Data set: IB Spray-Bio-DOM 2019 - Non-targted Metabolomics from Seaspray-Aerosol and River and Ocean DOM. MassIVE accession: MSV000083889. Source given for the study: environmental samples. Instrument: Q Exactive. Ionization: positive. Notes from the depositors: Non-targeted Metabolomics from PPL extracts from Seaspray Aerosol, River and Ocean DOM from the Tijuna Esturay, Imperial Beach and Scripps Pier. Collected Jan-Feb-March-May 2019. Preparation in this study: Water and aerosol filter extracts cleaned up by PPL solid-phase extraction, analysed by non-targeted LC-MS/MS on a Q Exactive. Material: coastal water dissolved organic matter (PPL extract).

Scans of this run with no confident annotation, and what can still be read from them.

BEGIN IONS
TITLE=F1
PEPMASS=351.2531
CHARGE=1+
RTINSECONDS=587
259.206 100 C18H27O+
161.133 86 C12H17+
241.195 78 C18H25+
351.253 78 C21H35O4+ (precursor)
121.101 70
119.086 67 C9H11+
105.070 62 C8H9+
93.070 61 C7H9+
133.101 61 C10H13+
175.148 60 C13H19+
95.086 58 C7H11+
147.117 57 C11H15+
81.070 56 C6H9+
107.086 54 C8H11+
159.117 52 C12H15+
109.101 49 C8H13+
171.117 47 C13H15+
123.080 44
135.117 43 C10H15+
149.133 39 C11H17+
145.101 38 C11H13+
185.133 38 C14H17+
91.054 38 C7H7+
173.133 36 C13H17+
131.085 31 C10H11+
79.054 30 C6H7+
157.101 30 C12H13+
199.148 30
109.065 27 C7H9O+
163.148 26 C12H19+
149.096 24 C10H13O+
189.127 23 C13H17O+
135.081 22 C9H11O+
163.112 22 C11H15O+
333.206 21
175.112 21 C12H15O+
END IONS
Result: Tentatively the lipid MG 18:4 (C21H34O4, [M+H]+).

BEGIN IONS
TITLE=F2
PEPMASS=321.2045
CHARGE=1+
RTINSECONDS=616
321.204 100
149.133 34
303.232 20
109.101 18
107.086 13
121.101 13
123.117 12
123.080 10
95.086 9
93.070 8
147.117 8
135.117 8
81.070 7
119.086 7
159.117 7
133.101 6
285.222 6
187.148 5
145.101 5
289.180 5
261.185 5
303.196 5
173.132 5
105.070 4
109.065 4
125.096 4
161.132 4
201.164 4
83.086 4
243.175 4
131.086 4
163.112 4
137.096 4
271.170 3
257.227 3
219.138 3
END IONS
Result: Fragments with one fitting formula: 173.132 C13H17+, 163.112 C11H15O+, 161.132 C12H17+, 159.117 C12H15+, 149.133 C11H17+, 147.117 C11H15+, 145.101 C11H13+, 137.096 C9H13O+, 135.117 C10H15+, 133.101 C10H13+, 131.086 C10H11+, 125.096 C8H13O+, 123.117 C9H15+, 119.086 C9H11+, 109.101 C8H13+, 109.065 C7H9O+, 107.086 C8H11+, 105.070 C8H9+, 95.086 C7H11+, 93.070 C7H9+, 83.086 C6H11+, 81.070 C6H9+.

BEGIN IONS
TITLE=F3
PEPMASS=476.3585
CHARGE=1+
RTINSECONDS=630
476.359 100 C25H50NO7+ (precursor)
104.107 13 C5H14NO+
192.123 10 C8H18NO4+
285.243 5 C17H33O3+
95.086 4 C7H11+
313.238 2 C18H33O4+
85.101 2 C6H13+
81.070 2 C6H9+
109.101 2 C8H13+
132.102 2 C6H14NO2+
248.150 1 C11H22NO5+
97.101 1 C7H13+
123.117 1 C9H15+
314.278 1
211.205 1 C14H27O+
83.086 1 C6H11+
255.232 1 C16H31O2+
121.101 1
107.086 1 C8H11+
388.342 1 C22H46NO4+
229.217 1 C14H29O2+
111.117 1 C8H15+
89.060 1
END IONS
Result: Best ion formula, uncertain: C25H50NO7+.
Chance of each structure for C25H49NO7 [M+H]+: CCCCCCCCCCCCCC(=O)OCC(O)COCC(OCC[N+](C)(C)C)C(=O)[O-] (in silico): 15%; something else: 85%

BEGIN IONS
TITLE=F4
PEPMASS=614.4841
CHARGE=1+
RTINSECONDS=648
89.060 100 C4H9O2+
133.086 71 C6H13O3+
173.154 63 C10H21O2+
115.112 45 C7H15O+
117.091 33 C6H13O2+
85.101 31 C6H13+
177.113 18 C8H17O4+
103.039 17 C4H7O3+
81.070 15 C6H9+
184.073 13 C9H12O4+•
123.081 12
95.086 12 C7H11+
107.086 11 C8H11+
105.070 11 C8H9+
83.086 11 C6H11+
133.102 10 C10H13+
149.096 10 C10H13O+
93.070 10 C7H9+
231.196 10 C13H27O3+
121.101 10
109.101 10 C8H13+
109.065 10 C7H9O+
597.458 10 C31H65O10+
157.101 10 C12H13+
119.086 9 C9H11+
97.101 9 C7H13+
101.096 9 C6H13O+
163.112 8 C11H15O+
97.065 8 C6H9O+
262.253 8 C18H32N+
165.091 7 C10H13O2+
95.049 7 C6H7O+
145.101 7 C11H13+
87.044 7 C4H7O2+
115.076 7 C6H11O2+
147.117 7 C11H15+
END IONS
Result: Likely formula C31H64O10 ([M+NH4]+, ion C31H68NO10+). Likely class: Organooxygen compounds.
Chance of each structure for C31H64O10 [M+NH4]+: CCCCOCC(C)OCC(C)OCC(C)OCC(C)OCC(C)OCC(C)OCC(C)OCC(C)OCC(C)O: 43%; CCCCOC(C)COC(C)COC(C)COC(C)COC(C)COC(C)COC(C)COC(C)COC(C)CO: 14%; something else: 43%

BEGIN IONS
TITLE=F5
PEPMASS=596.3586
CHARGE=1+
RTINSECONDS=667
519.311 100 C33H43O5+
579.332 95 C35H47O7+
596.362 27 C35H50NO7+ (precursor)
463.248 15 C29H35O5+
469.273 15 C32H37O3+
501.300 14 C33H41O4+
107.086 13 C8H11+
401.248 13 C28H33O2+
385.216 12
109.101 12 C8H13+
109.065 12 C7H9O+
133.101 11 C10H13+
119.086 10 C9H11+
459.288 10
129.091 10 C7H13O2+
95.086 10 C7H11+
345.185 10 C24H25O2+
441.280 9
123.081 9
81.070 9 C6H9+
147.117 9 C11H15+
137.096 8 C9H13O+
523.271 8 C31H39O7+
413.211 8
93.070 8 C7H9+
121.101 7
429.242 7
329.155 7
461.268 7
135.117 7 C10H15+
85.076 7
97.065 7 C6H9O+
83.086 6 C6H11+
123.117 6 C9H15+
163.112 6 C11H15O+
445.279 6
END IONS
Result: Best ion formula, uncertain: C35H50NO7+.

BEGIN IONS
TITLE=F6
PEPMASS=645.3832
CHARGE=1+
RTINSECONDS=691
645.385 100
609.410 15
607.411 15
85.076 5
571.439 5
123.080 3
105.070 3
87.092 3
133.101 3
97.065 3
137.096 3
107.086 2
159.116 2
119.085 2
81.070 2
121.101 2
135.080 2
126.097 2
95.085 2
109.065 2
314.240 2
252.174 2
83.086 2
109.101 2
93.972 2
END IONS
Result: Fragments with one fitting formula: 137.096 C9H13O+, 133.101 C10H13+, 109.065 C7H9O+, 107.086 C8H11+, 105.070 C8H9+, 97.065 C6H9O+, 95.085 C7H11+, 87.092 C4H11N2+, 85.076 C4H9N2+, 83.086 C6H11+, 81.070 C6H9+.

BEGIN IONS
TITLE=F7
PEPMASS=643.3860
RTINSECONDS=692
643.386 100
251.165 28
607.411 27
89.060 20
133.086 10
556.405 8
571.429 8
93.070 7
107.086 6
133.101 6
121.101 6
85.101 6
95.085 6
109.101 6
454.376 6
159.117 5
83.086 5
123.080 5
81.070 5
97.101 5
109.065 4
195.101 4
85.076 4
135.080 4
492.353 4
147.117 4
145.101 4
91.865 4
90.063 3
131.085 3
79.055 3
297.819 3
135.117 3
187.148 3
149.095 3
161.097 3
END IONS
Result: Fragments with one fitting formula: 159.117 C12H15+, 147.117 C11H15+, 135.080 C9H11O+, 133.101 C10H13+, 133.086 C6H13O3+, 131.085 C10H11+, 109.101 C8H13+, 109.065 C7H9O+, 107.086 C8H11+, 97.101 C7H13+, 95.085 C7H11+, 93.070 C7H9+, 89.060 C4H9O2+, 85.101 C6H13+, 85.076 C4H9N2+, 83.086 C6H11+, 81.070 C6H9+, 79.055 C6H7+. Often a marker: 133.086 (polyethylene glycol unit), 89.060 (polyethylene glycol unit); isomers are possible.

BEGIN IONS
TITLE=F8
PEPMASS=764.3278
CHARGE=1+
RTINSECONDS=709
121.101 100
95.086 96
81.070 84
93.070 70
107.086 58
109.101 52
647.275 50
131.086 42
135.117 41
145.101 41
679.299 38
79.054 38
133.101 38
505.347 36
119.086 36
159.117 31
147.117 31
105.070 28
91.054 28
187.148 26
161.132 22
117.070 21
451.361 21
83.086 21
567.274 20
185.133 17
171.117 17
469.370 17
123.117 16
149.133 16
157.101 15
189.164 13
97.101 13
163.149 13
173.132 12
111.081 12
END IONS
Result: Fragments with one fitting formula: 173.132 C13H17+, 171.117 C13H15+, 163.149 C12H19+, 161.132 C12H17+, 159.117 C12H15+, 157.101 C12H13+, 149.133 C11H17+, 147.117 C11H15+, 145.101 C11H13+, 135.117 C10H15+, 133.101 C10H13+, 131.086 C10H11+, 123.117 C9H15+, 119.086 C9H11+, 117.070 C9H9+, 111.081 C7H11O+, 109.101 C8H13+, 107.086 C8H11+, 105.070 C8H9+, 97.101 C7H13+, 95.086 C7H11+, 93.070 C7H9+, 91.054 C7H7+, 83.086 C6H11+, 81.070 C6H9+, 79.054 C6H7+. Often a marker: 91.054 (benzyl or tropylium); isomers are possible.

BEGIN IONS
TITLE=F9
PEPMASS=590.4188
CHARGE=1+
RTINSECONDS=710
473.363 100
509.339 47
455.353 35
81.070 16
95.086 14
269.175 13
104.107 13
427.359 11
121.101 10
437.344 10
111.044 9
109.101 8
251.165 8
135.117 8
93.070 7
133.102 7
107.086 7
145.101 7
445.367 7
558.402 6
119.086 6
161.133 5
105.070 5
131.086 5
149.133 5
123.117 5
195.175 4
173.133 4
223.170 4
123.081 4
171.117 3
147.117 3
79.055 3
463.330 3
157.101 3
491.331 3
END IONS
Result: Fragments with one fitting formula: 145.101 C11H13+, 135.117 C10H15+, 119.086 C9H11+, 111.044 C6H7O2+, 109.101 C8H13+, 107.086 C8H11+, 105.070 C8H9+, 104.107 C5H14NO+, 95.086 C7H11+, 93.070 C7H9+, 81.070 C6H9+.

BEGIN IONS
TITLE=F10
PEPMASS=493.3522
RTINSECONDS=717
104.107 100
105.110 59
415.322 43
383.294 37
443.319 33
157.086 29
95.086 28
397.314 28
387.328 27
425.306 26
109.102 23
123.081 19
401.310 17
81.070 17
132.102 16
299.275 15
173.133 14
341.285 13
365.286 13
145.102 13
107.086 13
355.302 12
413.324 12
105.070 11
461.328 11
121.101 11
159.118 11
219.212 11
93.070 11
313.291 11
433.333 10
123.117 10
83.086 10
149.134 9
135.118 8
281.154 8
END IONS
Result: Best ion formula, uncertain: C29H49O6+.

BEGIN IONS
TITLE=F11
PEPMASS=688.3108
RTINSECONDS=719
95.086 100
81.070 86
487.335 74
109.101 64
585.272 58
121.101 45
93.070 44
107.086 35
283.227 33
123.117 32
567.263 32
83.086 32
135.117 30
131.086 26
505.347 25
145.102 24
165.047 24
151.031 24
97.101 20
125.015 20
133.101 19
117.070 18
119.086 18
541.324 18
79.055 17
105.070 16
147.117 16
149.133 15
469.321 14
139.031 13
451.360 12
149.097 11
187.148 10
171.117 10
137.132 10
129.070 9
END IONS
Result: Fragments with one fitting formula: 171.117 C13H15+, 149.133 C11H17+, 147.117 C11H15+, 145.102 C11H13+, 137.132 C10H17+, 135.117 C10H15+, 133.101 C10H13+, 131.086 C10H11+, 129.070 C10H9+, 123.117 C9H15+, 119.086 C9H11+, 117.070 C9H9+, 109.101 C8H13+, 107.086 C8H11+, 105.070 C8H9+, 97.101 C7H13+, 95.086 C7H11+, 93.070 C7H9+, 83.086 C6H11+, 81.070 C6H9+, 79.055 C6H7+.

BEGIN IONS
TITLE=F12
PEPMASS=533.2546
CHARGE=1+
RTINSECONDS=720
533.255 100 C33H33N4O3+ (precursor)
505.260 25 C32H33N4O2+
461.271 10 C31H33N4+
477.226 8
476.222 5 C32H30NO3+
449.234 2 C29H29N4O+
446.245 2
445.238 1 C30H29N4+
95.085 1 C7H11+
432.233 1 C31H30NO+
85.076 1 C4H9N2+
420.228 1
93.070 1 C7H9+
515.249 1
475.216 1
199.112 1
215.754 1
98.985 1
END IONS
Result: Likely formula C33H32N4O3 ([M+H]+, ion C33H33N4O3+). Likely class: Tetrapyrroles and derivatives.

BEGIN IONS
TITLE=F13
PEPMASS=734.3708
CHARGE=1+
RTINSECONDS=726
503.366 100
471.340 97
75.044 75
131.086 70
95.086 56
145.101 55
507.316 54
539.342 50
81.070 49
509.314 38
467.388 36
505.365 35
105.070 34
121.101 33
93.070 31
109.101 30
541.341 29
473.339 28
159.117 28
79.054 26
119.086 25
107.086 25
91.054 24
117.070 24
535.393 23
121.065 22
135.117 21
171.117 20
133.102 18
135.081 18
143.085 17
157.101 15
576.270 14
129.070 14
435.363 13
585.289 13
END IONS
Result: Fragments with one fitting formula: 171.117 C13H15+, 159.117 C12H15+, 157.101 C12H13+, 145.101 C11H13+, 143.085 C11H11+, 135.117 C10H15+, 135.081 C9H11O+, 133.102 C10H13+, 131.086 C10H11+, 129.070 C10H9+, 121.065 C8H9O+, 119.086 C9H11+, 117.070 C9H9+, 109.101 C8H13+, 107.086 C8H11+, 105.070 C8H9+, 95.086 C7H11+, 93.070 C7H9+, 91.054 C7H7+, 81.070 C6H9+, 79.054 C6H7+, 75.044 C3H7O2+. Often a marker: 91.054 (benzyl or tropylium); isomers are possible.

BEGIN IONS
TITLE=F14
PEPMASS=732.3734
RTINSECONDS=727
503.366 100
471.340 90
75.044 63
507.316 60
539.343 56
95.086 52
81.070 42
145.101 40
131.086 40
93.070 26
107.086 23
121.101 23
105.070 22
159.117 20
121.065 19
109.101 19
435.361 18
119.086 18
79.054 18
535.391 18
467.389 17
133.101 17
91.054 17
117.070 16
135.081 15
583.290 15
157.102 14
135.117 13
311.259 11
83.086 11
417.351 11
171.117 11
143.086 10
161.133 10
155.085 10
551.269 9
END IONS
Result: Fragments with one fitting formula: 171.117 C13H15+, 161.133 C12H17+, 159.117 C12H15+, 145.101 C11H13+, 143.086 C11H11+, 135.117 C10H15+, 135.081 C9H11O+, 133.101 C10H13+, 131.086 C10H11+, 121.065 C8H9O+, 119.086 C9H11+, 117.070 C9H9+, 109.101 C8H13+, 107.086 C8H11+, 105.070 C8H9+, 95.086 C7H11+, 93.070 C7H9+, 91.054 C7H7+, 83.086 C6H11+, 81.070 C6H9+, 79.054 C6H7+, 75.044 C3H7O2+. Often a marker: 91.054 (benzyl or tropylium); isomers are possible. Ranked ion formulas (unconfirmed): C35H59NO13P+, score 0.09.

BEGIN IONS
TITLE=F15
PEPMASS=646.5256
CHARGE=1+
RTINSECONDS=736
466.462 100 C30H60NO2+
256.264 33 C16H34NO+
484.473 31 C30H62NO3+
228.233 26 C14H30NO+
238.253 19 C16H32N+
95.086 8 C7H11+
274.274 8 C16H36NO2+
448.453 6 C30H58NO+
81.070 5 C6H9+
109.101 4 C8H13+
104.107 3
83.086 3
123.117 3
97.101 2
226.253 2
END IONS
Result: Likely the lipid HexCer 30:0;O2 (C36H71NO8, [M+H]+).
